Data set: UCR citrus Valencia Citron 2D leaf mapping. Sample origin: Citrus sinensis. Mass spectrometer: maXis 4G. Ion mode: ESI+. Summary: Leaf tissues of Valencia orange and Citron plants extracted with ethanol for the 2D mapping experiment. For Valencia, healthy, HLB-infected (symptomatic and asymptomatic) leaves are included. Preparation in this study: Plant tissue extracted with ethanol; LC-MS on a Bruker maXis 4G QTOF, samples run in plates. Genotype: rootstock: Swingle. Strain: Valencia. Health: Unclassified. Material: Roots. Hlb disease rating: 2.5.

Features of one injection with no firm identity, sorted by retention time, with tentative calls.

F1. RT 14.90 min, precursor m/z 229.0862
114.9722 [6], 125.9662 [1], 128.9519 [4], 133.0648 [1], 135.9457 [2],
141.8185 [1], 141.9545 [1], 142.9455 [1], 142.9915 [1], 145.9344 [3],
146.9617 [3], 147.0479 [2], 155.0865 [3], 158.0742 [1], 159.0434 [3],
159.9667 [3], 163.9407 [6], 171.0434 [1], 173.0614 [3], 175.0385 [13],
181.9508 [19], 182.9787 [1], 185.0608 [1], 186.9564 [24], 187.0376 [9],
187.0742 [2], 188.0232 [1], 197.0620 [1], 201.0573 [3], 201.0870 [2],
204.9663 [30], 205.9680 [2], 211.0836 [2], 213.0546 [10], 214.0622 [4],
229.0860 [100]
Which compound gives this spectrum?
Likely formula C14H12O3 ([M+H]+, ion C14H13O3+).

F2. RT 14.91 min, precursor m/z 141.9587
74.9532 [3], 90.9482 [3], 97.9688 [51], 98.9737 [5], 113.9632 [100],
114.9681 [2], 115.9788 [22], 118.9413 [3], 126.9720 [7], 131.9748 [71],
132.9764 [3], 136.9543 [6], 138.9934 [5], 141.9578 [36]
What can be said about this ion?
Reads as inorganic or metal-containing ion. Estimated probability 0.80.

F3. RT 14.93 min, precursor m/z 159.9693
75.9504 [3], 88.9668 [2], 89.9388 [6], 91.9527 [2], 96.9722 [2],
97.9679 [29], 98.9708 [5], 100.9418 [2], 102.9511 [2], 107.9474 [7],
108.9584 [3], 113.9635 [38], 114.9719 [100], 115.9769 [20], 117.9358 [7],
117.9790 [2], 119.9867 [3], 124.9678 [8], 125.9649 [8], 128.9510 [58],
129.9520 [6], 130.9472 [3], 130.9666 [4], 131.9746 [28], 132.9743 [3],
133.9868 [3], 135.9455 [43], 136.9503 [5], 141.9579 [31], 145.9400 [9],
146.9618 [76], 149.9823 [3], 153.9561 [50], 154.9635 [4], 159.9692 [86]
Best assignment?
Reads as inorganic or metal-containing ion. Estimated probability 0.80.

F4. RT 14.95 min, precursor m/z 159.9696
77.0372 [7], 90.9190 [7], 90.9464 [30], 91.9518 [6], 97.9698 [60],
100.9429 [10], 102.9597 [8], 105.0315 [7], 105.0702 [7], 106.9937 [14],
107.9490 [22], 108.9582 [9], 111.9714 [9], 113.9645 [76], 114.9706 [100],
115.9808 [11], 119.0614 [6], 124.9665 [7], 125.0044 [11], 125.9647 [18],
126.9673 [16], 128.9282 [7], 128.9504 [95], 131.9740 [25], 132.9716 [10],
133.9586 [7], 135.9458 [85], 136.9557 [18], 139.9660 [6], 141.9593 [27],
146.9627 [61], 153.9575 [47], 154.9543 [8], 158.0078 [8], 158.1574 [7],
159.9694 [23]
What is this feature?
Reads as inorganic or metal-containing ion. Estimated probability 0.80.

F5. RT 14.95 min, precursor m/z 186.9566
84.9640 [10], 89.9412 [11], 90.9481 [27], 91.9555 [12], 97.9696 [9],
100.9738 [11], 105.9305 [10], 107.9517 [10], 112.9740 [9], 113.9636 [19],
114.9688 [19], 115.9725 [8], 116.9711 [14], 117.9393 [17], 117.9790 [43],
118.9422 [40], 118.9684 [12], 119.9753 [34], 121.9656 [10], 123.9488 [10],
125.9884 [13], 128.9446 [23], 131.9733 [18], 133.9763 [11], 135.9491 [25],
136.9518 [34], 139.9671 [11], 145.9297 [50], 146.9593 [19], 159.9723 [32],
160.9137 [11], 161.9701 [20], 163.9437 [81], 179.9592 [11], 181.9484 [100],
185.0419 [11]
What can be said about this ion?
Reads as inorganic or metal-containing ion. Estimated probability 0.80.

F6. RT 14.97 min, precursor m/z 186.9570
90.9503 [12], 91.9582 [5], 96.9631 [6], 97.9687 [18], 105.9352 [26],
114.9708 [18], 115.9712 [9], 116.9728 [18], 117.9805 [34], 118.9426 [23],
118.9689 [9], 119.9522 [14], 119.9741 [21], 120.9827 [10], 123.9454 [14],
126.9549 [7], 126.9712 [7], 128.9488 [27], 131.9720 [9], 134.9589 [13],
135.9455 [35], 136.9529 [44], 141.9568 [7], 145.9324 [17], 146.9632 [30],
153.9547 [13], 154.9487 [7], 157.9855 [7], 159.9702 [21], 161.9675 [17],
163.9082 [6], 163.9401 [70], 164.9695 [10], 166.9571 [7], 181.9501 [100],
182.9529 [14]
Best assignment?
Reads as inorganic or metal-containing ion. Estimated probability 0.80.

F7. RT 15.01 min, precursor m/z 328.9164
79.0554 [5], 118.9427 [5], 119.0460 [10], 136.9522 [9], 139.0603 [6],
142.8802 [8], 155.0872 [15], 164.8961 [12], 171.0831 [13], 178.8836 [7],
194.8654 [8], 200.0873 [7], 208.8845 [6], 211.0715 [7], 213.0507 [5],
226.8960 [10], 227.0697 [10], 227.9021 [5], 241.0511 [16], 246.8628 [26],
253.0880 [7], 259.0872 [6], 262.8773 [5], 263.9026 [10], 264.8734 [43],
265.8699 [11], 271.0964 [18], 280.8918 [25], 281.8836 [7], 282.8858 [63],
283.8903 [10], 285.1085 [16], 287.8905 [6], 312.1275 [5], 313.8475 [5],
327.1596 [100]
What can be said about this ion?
Reads as inorganic or metal-containing ion. This scan alone may not settle the call. Estimated probability 0.71.
